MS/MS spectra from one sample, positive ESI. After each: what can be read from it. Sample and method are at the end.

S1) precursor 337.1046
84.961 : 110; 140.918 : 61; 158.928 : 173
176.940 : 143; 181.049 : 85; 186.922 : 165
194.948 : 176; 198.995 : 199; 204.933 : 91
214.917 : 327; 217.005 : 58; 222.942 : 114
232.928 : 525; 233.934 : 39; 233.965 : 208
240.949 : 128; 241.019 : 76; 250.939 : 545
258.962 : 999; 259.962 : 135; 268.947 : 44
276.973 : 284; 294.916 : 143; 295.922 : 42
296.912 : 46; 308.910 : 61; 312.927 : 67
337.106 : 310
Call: Best ion formula, uncertain: C18H18NaO5+. Another ion of the same compound would help confirm this. Much of the strong signal is not assigned to this ion. Elutes at 0.0 min.

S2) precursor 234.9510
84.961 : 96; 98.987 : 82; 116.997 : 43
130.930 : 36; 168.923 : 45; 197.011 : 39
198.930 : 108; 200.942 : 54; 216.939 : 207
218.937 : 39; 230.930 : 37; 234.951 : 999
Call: Reads as inorganic or metal-containing ion. Elutes at 0.1 min.

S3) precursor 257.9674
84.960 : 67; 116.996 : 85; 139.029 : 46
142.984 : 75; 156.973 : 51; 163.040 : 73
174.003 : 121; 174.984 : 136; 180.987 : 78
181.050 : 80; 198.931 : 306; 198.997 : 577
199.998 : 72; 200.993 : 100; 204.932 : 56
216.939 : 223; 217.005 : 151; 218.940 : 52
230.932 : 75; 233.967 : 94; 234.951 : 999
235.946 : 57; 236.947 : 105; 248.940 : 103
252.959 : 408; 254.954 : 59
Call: Reads as inorganic or metal-containing ion. Elutes at 0.1 min.

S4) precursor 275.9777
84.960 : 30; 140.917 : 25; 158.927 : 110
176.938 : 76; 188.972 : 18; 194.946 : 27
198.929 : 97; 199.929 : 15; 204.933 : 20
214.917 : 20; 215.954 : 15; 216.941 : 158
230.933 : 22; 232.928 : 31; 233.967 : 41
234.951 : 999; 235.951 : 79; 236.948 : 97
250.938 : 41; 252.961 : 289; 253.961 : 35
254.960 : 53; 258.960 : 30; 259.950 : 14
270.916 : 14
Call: Reads as inorganic or metal-containing ion. Elutes at 0.1 min.

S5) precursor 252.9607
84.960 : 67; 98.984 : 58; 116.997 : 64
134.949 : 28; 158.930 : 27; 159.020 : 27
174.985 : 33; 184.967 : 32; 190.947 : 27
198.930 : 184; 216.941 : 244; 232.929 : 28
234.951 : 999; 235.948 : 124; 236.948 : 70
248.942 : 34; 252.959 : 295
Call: Reads as inorganic or metal-containing ion. Elutes at 0.2 min.

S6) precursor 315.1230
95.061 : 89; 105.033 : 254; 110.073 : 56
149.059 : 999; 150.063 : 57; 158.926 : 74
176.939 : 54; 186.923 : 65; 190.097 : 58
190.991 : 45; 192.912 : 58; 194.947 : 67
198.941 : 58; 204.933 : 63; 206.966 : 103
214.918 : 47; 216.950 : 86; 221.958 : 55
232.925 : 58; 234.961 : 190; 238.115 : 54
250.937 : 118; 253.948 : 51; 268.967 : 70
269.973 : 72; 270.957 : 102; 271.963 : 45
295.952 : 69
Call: Tentatively Diethylene glycol dibenzoate, O=C(OCCOCCOC(=O)c1ccccc1)c1ccccc1 or a related isomer (C18H18O5, [M+H]+). Elutes at 0.2 min.
Peak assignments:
  m/z 105.033 C7H5O+
  m/z 149.059 C9H9O2+
Structure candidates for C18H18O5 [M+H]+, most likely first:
  45% Diethylene glycol dibenzoate, O=C(OCCOCCOC(=O)c1ccccc1)c1ccccc1
  55% something else

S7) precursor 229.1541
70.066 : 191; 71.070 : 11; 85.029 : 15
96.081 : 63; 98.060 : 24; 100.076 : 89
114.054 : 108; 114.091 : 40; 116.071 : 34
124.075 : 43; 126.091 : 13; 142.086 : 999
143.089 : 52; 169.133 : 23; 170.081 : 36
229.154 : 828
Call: Tentatively Tmap, CC(C(=O)N1CCCC1C(=O)[O-])[N+](C)(C)C (C11H21N2O3, [M]+). Elutes at 0.4 min.
Peak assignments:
  m/z 96.081 C6H10N+
  m/z 100.076 C5H10NO+
  m/z 114.054 C5H8NO2+
  m/z 114.091 C6H12NO+
  m/z 124.075 C7H10NO+
  m/z 142.086 C7H12NO2+ (loss of C4H9NO)
  m/z 229.154 C11H21N2O3+ (precursor)
Structure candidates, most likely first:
  68% Tmap, CC(C(=O)N1CCCC1C(=O)[O-])[N+](C)(C)C as [M]+
  3% C[N+](C)(C)CCC(=O)N1CCCC1C(=O)O as [M]+ (in silico)
  29% something else

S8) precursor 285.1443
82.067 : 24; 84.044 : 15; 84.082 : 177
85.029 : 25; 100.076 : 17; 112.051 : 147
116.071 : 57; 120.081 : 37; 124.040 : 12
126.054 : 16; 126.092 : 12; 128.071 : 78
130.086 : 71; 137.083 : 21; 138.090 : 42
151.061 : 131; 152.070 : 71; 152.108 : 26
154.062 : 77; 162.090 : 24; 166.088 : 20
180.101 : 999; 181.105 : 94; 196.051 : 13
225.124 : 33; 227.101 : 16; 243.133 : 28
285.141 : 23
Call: [M+H]+ of C13H20N2O5, probably Palythene, CC=CNC1=C(OC)C(=NCC(=O)O)CC(O)(CO)C1. This scan alone may not settle the call. Elutes at 0.5 min.
Peak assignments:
  m/z 84.082 C5H10N+
  m/z 116.071 C5H10NO2+
  m/z 128.071 C6H10NO2+
  m/z 130.086 C6H12NO2+
  m/z 138.090 C8H12NO+
  m/z 151.061 C5H11O5+
  m/z 152.070 C8H10NO2+
  m/z 180.101 C10H14NO2+
  m/z 285.141 C13H21N2O5+ (precursor)
Structure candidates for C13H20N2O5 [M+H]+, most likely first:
  72% Palythene, CC=CNC1=C(OC)C(=NCC(=O)O)CC(O)(CO)C1
  28% something else

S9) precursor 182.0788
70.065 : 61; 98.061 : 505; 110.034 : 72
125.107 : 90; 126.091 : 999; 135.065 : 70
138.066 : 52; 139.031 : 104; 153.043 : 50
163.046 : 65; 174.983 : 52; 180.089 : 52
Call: Likely formula C7H13NO3 ([M+Na]+, ion C7H13NNaO3+). Another ion of the same compound would help confirm this. Elutes at 0.6 min.
Peak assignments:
  m/z 70.065 C4H8N+
  m/z 98.061 C5H8NO+ (loss of C2H5NaO2)

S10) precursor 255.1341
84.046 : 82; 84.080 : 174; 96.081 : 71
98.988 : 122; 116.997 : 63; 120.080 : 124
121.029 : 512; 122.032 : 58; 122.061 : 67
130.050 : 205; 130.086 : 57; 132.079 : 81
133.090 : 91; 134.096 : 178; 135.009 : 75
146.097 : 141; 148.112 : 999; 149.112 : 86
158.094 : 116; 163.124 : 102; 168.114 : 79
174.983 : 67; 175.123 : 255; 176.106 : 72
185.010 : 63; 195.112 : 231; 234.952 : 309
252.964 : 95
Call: Likely formula C12H18N2O4 ([M+H]+, ion C12H19N2O4+). Elutes at 0.7 min.
Peak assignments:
  m/z 84.080 C5H10N+
  m/z 96.081 C6H10N+
  m/z 120.080 C8H10N+
  m/z 121.029 C7H5O2+
  m/z 130.050 C5H8NO3+
  m/z 130.086 C6H12NO2+
  m/z 134.096 C9H12N+
  m/z 146.097 C10H12N+
  m/z 148.112 C10H14N+
  m/z 175.123 C11H15N2+ (loss of CH4O4)
  m/z 176.106 C11H14NO+ (loss of CH5NO3)
  m/z 195.112 C10H15N2O2+ (loss of C2H4O2)
Structure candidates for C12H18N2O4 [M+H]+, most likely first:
  10% pyrraline, NC(CCCCn1c(C=O)ccc1CO)C(=O)O
  90% something else

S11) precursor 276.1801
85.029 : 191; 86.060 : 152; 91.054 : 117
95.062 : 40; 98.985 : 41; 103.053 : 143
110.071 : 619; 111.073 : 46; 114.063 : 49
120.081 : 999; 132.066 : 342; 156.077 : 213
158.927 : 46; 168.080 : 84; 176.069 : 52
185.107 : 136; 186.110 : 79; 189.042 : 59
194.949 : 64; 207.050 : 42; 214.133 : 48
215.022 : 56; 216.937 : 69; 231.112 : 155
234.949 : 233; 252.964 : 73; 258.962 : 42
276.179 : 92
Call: Probably CAR 6:0;O, C13H25NO5, as [M+H]+. Elutes at 0.8 min.
Peak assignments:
  m/z 85.029 C4H5O2+
  m/z 86.060 C4H8NO+
  m/z 91.054 C7H7+
  m/z 103.053 C8H7+
  m/z 120.081 C8H10N+
  m/z 132.066 C5H10NO3+
  m/z 276.179 C13H26NO5+ (precursor)

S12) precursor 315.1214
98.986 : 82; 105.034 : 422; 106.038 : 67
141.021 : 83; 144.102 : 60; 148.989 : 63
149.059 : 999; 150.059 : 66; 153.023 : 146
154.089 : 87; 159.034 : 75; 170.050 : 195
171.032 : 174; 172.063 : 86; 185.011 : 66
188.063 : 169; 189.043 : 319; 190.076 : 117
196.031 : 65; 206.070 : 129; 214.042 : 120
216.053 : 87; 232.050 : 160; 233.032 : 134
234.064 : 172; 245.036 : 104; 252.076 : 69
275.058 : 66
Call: Best ion formula, uncertain: C18H19O5+. This scan alone may not settle the call. Elutes at 0.9 min.

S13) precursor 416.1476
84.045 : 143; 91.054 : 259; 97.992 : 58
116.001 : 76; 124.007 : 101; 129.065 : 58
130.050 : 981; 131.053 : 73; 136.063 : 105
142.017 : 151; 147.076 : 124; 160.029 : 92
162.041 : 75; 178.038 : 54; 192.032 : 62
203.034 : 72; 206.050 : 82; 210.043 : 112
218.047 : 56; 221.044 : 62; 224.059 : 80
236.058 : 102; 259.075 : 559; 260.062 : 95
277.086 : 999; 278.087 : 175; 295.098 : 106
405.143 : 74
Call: Low-mass fragments fit 147.076 C5H11N2O3+, 130.050 C5H8NO3+, 129.065 C5H9N2O2+, 91.054 C7H7+, 84.045 C4H6NO+. Often a marker: 91.054 (benzyl or tropylium); isomers are possible. Elutes at 1.7 min.

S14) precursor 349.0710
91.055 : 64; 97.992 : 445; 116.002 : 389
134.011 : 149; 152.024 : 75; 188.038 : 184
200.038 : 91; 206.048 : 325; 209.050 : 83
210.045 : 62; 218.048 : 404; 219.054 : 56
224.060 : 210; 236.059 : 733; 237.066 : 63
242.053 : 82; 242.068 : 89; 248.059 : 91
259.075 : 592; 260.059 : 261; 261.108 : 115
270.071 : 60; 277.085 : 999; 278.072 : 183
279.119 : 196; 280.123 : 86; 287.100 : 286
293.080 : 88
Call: Low-mass fragments fit 91.055 C7H7+. Elutes at 1.8 min.

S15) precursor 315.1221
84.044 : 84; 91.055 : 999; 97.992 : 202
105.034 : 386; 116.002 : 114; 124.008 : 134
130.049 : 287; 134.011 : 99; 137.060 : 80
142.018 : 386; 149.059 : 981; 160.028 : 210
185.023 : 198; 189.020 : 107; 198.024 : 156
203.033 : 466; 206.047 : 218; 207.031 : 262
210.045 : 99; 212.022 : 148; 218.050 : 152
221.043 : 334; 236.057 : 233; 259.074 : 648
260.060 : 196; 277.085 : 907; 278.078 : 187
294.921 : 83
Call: Best ion formula, uncertain: C18H19O5+. Elutes at 1.9 min.

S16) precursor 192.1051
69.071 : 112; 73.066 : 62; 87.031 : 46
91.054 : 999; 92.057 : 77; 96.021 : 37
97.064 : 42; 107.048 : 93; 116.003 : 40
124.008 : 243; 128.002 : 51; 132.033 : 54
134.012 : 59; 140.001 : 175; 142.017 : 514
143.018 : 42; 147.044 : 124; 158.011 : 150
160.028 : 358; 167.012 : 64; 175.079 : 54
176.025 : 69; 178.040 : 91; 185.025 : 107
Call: Ion formula C8H18NO2S+; adduct and structure open. This scan alone may not settle the call. Much of the strong signal is not assigned to this ion. Elutes at 2.0 min.

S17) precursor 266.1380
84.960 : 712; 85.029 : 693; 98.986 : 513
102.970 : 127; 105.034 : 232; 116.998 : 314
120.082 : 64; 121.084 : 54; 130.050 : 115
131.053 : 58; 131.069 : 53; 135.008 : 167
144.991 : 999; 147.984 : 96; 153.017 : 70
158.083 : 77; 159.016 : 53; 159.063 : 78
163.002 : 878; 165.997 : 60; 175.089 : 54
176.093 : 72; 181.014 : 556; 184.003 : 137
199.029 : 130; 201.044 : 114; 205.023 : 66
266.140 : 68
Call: Best ion formula, uncertain: C14H20NO4+. Much of the strong signal is not assigned to this ion. Elutes at 2.2 min.

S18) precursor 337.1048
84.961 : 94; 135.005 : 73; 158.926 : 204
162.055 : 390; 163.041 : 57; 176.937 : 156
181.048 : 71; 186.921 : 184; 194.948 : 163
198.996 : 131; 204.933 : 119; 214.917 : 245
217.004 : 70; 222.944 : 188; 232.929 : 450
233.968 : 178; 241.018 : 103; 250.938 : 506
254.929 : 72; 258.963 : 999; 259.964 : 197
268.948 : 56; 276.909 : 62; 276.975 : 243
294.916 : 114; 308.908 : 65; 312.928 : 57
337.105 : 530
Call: Best ion formula, uncertain: C18H18NaO5+. Another ion of the same compound would help confirm this. Much of the strong signal is not assigned to this ion. Elutes at 2.2 min.

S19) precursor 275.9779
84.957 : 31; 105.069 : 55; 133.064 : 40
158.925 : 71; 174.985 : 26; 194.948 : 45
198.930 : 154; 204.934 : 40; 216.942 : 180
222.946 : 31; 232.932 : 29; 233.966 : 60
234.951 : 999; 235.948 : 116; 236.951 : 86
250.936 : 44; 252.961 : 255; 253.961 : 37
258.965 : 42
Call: Reads as inorganic or metal-containing ion. Elutes at 2.5 min.

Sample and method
Source: Homo sapiens
Mass spectrometer: impact
Study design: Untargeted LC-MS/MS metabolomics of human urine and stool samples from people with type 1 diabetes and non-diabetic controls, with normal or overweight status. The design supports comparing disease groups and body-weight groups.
Clinical group: type 1 diabetes
Material: Urine
Method: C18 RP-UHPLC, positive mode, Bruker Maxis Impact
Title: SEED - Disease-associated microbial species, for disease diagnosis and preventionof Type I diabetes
